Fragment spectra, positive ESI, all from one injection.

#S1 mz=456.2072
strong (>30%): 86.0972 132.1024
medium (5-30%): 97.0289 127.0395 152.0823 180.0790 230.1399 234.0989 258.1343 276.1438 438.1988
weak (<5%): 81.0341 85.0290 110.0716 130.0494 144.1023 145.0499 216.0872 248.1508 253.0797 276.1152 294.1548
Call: Ion C18H34NO12+, likely [M+H]+ of C18H33NO12; structure open. Elutes at 240 s.
Fragment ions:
  81.0341: C5H5O+
  86.0972: C5H12N+
  97.0289: C5H5O2+
  127.0395: C6H7O3+
  132.1024: C6H14NO2+
  144.1023: C7H14NO2+
  216.0872: C9H14NO5+
  230.1399: C11H20NO4+
  234.0989: C9H16NO6+
  248.1508: C11H22NO5+
  258.1343: C12H20NO5+
  438.1988: C18H32NO11+ loss of H2O

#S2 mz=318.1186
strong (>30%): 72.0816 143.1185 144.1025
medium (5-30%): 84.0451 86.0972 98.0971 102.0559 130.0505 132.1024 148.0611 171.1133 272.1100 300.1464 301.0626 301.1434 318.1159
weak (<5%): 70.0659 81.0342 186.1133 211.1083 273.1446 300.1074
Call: Formula candidates: C14H16N5O4+ (score 0.38, explains 82%). Fragments with one fitting formula: 171.1133 C8H15N2O2+, 148.0611 C5H10NO4+, 144.1025 C7H14NO2+, 143.1185 C7H15N2O+, 132.1024 C6H14NO2+, 130.0505 C5H8NO3+, 102.0559 C4H8NO2+, 98.0971 C6H12N+, 86.0972 C5H12N+, 84.0451 C4H6NO+, 72.0816 C4H10N+. Elutes at 239 s.

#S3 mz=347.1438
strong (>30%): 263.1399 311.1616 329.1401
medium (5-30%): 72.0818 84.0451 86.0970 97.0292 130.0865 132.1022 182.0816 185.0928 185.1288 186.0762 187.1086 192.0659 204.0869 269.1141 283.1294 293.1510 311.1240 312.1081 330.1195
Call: Mass differences fit 2 H2O to 311.1240. Fragments with one fitting formula: 132.1022 C6H14NO2+, 97.0292 C5H5O2+, 86.0970 C5H12N+, 84.0451 C4H6NO+. Elutes at 240 s.

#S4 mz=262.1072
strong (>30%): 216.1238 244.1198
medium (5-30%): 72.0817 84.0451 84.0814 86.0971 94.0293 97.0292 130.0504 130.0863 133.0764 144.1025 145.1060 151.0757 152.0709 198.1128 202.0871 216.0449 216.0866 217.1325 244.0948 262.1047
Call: Best ion formula, uncertain: C14H16NO4+. This ion alone may not settle the call. Elutes at 239 s.

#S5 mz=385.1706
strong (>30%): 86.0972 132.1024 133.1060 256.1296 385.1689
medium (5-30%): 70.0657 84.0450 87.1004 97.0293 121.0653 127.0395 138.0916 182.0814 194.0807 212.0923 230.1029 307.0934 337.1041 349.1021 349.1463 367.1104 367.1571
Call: Formula candidates: C16H25N4O7+ (score 0.23, explains 71%). Mass differences fit C5H7NO3 to 256.1296. Fragments with one fitting formula: 138.0916 C8H12NO+, 132.1024 C6H14NO2+, 127.0395 C6H7O3+, 121.0653 C8H9O+, 97.0293 C5H5O2+, 86.0972 C5H12N+, 84.0450 C4H6NO+, 70.0657 C4H8N+. Often a marker: 86.0972 (leucine or isoleucine immonium), 84.0450 (glutamate or glutamine fragment); isomers are possible. Elutes at 239 s.

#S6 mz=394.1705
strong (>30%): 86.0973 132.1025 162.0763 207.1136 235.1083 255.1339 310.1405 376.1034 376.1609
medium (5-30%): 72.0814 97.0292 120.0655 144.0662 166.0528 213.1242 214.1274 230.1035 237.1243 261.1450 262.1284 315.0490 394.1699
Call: Mass differences fit H2O to 376.1609. Fragments with one fitting formula: 144.0662 C6H10NO3+, 132.1025 C6H14NO2+, 120.0655 C4H10NO3+, 97.0292 C5H5O2+, 86.0973 C5H12N+, 72.0814 C4H10N+. Often a marker: 86.0973 (leucine or isoleucine immonium); isomers are possible. Elutes at 240 s.

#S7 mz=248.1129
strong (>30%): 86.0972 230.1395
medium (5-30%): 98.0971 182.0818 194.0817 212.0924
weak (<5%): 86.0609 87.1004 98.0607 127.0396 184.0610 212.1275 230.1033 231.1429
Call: Ion C10H18NO6+, likely [M+H]+ of C10H17NO6; structure open. Some main peaks are unassigned, so the spectrum may be mixed. Elutes at 239 s.

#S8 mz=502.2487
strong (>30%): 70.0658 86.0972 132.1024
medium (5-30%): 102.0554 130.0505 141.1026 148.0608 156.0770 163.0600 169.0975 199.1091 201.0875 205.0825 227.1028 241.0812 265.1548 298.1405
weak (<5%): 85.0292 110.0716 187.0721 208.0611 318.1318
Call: Fragments with one fitting formula: 156.0770 C6H10N3O2+, 141.1026 C7H13N2O+, 132.1024 C6H14NO2+, 130.0505 C5H8NO3+, 102.0554 C4H8NO2+, 86.0972 C5H12N+, 70.0658 C4H8N+. Often a marker: 86.0972 (leucine or isoleucine immonium), 70.0658 (proline immonium); isomers are possible. Elutes at 239 s.

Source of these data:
Source given for the study: cereal vinegar sediment (food)
MS platform: Q Exactive HF-X
Extract: 80% methanol
Material: cereal vinegar sediment
Method: positive mode, HSS T3, Q Exactive HF-X
Data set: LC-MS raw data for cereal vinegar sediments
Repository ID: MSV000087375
